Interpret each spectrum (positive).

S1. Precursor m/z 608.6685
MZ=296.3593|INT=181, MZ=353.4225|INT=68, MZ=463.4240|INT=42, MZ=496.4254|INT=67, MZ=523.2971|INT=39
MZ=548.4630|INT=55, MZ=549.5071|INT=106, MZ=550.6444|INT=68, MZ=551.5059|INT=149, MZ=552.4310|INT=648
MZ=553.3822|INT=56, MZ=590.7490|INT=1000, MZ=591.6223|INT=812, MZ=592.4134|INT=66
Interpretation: Best ion formula, uncertain: C41H86NO+. This scan alone may not settle the call. Retention time: 4580 s.

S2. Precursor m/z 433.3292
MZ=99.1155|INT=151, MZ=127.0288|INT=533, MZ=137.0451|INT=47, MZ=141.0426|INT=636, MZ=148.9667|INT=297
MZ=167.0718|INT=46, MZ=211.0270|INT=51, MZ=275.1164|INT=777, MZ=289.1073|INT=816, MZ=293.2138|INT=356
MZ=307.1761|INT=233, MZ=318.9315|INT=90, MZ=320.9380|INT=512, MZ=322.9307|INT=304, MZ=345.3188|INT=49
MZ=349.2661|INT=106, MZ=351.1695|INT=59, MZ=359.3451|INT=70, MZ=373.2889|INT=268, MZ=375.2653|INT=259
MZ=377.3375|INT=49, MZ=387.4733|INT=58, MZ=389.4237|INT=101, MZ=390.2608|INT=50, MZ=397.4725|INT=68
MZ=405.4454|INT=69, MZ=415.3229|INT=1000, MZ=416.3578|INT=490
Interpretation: Best ion formula, uncertain: C27H45O4+. Much of the strong signal is not assigned to this ion. Retention time: 4582 s.

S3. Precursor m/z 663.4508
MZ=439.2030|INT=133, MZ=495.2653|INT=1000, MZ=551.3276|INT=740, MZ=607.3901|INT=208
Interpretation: [M+H]+ of C42H63O4P; best candidate, uncertain: Tris(2,4-di-tert-butylphenyl)phosphate, CC(C)(C)c1ccc(OP(=O)(Oc2ccc(C(C)(C)C)cc2C(C)(C)C)Oc2ccc(C(C)(C)C)cc2C(C)(C)C)c(C(C)(C)C)c1. Class: Organic phosphoric acids and derivatives. Retention time: 4589 s.
Structure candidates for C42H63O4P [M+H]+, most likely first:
- Tris(2,4-di-tert-butylphenyl)phosphate, CC(C)(C)c1ccc(OP(=O)(Oc2ccc(C(C)(C)C)cc2C(C)(C)C)Oc2ccc(C(C)(C)C)cc2C(C)(C)C)c(C(C)(C)C)c1 0.54
- tris(3,5-ditert-butylphenyl) phosphate, CC(C)(C)c1cc(OP(=O)(Oc2cc(C(C)(C)C)cc(C(C)(C)C)c2)Oc2cc(C(C)(C)C)cc(C(C)(C)C)c2)cc(C(C)(C)C)c1 0.04
- none of these 0.42
Peak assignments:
- 439.2030 C26H32O4P+
- 495.2653 C30H40O4P+
- 551.3276 C34H48O4P+
- 607.3901 C38H56O4P+ (C4H8 lost)

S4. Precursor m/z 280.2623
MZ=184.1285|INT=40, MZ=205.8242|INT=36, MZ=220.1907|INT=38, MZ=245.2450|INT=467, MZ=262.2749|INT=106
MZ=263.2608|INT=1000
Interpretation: A weak lead: FA 18:2 amide, C18H33NO, [M+H]+. This scan alone may not settle the call. Retention time: 4598 s.

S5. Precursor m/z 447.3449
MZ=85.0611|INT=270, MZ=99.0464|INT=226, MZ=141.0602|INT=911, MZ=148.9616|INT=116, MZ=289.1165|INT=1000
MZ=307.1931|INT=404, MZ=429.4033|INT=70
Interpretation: Best ion formula, uncertain: C28H47O4+. This scan alone may not settle the call. Much of the strong signal is not assigned to this ion. Retention time: 4600 s.

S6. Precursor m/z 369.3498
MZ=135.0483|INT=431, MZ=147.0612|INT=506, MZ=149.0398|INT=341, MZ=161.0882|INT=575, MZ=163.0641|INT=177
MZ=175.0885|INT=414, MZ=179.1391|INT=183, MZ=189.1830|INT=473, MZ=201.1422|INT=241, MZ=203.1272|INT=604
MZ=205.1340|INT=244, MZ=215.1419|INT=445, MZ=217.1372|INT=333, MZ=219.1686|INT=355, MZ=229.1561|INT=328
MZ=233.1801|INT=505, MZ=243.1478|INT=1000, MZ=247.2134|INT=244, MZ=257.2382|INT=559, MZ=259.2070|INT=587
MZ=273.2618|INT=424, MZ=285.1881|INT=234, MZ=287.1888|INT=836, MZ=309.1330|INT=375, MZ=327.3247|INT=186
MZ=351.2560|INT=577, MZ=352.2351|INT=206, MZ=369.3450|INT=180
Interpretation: Composition C27H45+; not identified further. This scan alone may not settle the call. Much of the strong signal is not assigned to this ion. Retention time: 4601 s.

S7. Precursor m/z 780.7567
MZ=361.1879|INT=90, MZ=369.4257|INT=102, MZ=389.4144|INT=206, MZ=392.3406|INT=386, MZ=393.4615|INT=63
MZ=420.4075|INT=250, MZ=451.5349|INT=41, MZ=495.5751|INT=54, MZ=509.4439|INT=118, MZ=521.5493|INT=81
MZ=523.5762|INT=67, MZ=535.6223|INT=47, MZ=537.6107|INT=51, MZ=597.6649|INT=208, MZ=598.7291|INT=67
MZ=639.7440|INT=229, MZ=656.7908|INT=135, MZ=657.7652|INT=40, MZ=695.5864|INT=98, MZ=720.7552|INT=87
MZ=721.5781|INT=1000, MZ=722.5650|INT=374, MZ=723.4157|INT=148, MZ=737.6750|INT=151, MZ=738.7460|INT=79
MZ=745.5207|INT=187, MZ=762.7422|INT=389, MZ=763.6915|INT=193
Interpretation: Best ion formula, uncertain: C53H98NO2+. Much of the strong signal is not assigned to this ion. Retention time: 4603 s.

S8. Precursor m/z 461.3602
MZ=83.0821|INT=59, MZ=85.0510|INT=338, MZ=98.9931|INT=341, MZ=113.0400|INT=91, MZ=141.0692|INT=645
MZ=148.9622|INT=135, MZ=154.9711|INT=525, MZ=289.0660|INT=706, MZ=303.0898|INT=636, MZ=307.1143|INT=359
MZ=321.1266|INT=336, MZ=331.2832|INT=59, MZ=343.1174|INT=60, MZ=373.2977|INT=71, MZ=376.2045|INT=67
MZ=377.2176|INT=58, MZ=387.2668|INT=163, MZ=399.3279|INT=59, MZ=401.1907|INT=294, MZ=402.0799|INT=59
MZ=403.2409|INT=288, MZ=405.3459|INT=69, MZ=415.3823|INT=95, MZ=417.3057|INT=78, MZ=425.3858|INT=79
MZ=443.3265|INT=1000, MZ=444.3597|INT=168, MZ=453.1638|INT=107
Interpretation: Best ion formula, uncertain: C29H49O4+. This scan alone may not settle the call. Much of the strong signal is not assigned to this ion. Retention time: 4604 s.

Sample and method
Sample origin: Homo sapiens
Acquired on: LTQ Orbitrap Velos
Preparation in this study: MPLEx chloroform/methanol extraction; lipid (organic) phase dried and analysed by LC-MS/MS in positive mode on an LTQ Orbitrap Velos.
Sample: treatment: mock infection; time: 3 hours; method: lipidomics, positive mode; material: Calu-3 2B4 cells
Project: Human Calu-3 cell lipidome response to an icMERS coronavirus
